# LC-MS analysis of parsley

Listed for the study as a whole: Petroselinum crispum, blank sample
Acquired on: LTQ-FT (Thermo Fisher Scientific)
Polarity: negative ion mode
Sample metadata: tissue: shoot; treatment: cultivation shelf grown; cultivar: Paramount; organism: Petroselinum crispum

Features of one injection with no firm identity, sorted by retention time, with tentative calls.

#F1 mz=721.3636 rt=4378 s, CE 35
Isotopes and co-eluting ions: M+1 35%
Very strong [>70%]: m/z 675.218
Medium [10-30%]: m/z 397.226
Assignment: Tentative composition C34H57O16-. A better scan would help confirm this. Some main peaks are unassigned, so the spectrum may be mixed.

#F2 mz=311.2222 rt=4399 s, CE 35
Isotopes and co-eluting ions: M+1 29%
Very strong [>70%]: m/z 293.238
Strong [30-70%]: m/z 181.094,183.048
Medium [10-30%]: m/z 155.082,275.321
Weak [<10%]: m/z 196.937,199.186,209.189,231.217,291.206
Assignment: Tentative composition C18H31O4-. Some main peaks are unassigned, so the spectrum may be mixed.

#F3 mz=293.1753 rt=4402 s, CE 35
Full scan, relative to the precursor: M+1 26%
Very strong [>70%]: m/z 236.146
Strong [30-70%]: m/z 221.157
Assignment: Tentative composition C17H25O4-. Some main peaks are unassigned, so the spectrum may be mixed.

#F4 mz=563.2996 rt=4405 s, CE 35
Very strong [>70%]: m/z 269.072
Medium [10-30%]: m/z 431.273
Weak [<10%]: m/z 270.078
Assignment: Tentative formulas, best first: C26H47N2O9S- 0.20. The spectrum may be mixed.

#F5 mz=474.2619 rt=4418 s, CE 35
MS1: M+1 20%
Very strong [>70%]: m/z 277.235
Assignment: Composition C23H41NO7P-; not identified further. A better scan would help confirm this.

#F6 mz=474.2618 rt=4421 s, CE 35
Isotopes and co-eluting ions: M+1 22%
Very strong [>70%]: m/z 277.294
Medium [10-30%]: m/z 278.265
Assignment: Composition C23H41NO7P-; not identified further. A better scan would help confirm this. Some main peaks are unassigned, so the spectrum may be mixed.

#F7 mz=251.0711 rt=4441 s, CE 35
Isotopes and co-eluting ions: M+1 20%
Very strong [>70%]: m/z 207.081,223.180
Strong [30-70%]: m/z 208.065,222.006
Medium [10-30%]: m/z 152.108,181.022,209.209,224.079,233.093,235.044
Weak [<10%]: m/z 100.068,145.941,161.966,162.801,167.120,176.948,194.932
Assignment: Precursor loses CO2 to 207.081. Tentative composition C16H11O3-. A better scan would help confirm this.

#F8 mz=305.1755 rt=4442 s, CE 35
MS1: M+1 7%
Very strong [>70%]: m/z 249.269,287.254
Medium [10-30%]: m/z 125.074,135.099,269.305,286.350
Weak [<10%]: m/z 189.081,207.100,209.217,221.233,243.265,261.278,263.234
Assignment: Composition C18H25O4-; not identified further. A better scan would help confirm this. Some main peaks are unassigned, so the spectrum may be mixed.

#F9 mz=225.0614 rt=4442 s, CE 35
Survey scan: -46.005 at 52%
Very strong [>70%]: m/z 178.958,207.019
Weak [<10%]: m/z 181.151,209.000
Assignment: Tentative composition C7H13O8-. Some main peaks are unassigned, so the spectrum may be mixed.

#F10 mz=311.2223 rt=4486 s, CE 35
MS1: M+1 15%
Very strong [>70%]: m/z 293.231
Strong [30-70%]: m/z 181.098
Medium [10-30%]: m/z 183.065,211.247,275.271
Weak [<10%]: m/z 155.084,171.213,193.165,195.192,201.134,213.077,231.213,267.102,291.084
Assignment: Tentative composition C18H31O4-. Some main peaks are unassigned, so the spectrum may be mixed.

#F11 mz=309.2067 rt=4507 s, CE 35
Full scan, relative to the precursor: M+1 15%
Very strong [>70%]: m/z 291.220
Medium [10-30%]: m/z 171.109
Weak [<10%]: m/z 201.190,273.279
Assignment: Composition C18H29O4-; not identified further. A better scan would help confirm this. Some main peaks are unassigned, so the spectrum may be mixed.

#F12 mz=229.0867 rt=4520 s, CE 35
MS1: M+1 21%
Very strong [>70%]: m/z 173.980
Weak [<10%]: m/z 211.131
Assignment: Tentative composition C14H13O3-. A better scan would help confirm this. Some main peaks are unassigned, so the spectrum may be mixed.

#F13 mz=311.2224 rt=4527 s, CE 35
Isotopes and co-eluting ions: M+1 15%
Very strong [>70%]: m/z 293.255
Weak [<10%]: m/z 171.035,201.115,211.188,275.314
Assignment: Tentative composition C18H31O4-. Some main peaks are unassigned, so the spectrum may be mixed.

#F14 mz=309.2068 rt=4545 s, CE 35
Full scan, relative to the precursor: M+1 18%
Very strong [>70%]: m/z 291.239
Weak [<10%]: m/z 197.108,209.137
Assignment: Composition C18H29O4-; not identified further. A better scan would help confirm this. Some main peaks are unassigned, so the spectrum may be mixed.

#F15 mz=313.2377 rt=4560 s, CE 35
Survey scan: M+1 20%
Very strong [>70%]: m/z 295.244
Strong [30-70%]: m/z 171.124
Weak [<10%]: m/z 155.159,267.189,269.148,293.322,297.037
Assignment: Tentative composition C18H33O4-. Some main peaks are unassigned, so the spectrum may be mixed.

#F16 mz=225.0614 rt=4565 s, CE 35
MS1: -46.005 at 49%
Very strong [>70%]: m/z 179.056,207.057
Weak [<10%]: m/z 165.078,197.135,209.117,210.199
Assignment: Precursor loses CH2O2 to 179.056. Composition C7H13O8-; not identified further. Some main peaks are unassigned, so the spectrum may be mixed.

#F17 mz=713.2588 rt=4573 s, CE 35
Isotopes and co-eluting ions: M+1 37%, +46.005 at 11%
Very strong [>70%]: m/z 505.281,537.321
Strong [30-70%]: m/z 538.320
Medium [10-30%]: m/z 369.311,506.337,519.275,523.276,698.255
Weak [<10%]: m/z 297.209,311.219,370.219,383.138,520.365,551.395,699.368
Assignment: Composition C40H41O12-; not identified further. A better scan would help confirm this. Some main peaks are unassigned, so the spectrum may be mixed.

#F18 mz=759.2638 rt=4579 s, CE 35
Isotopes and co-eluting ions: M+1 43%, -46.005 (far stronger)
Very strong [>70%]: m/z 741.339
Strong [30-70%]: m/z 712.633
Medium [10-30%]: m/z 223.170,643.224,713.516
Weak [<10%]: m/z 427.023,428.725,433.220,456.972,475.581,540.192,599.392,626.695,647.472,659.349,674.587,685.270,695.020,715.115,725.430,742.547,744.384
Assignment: Tentative composition C41H43O14-. This ion alone may not settle the call. Some main peaks are unassigned, so the spectrum may be mixed.

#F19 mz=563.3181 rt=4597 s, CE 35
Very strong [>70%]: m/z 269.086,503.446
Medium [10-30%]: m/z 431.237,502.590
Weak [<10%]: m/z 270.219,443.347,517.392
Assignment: Tentative composition C27H49NO9P-. What was isolated is the M+1 isotope of that ion. The spectrum may be mixed.
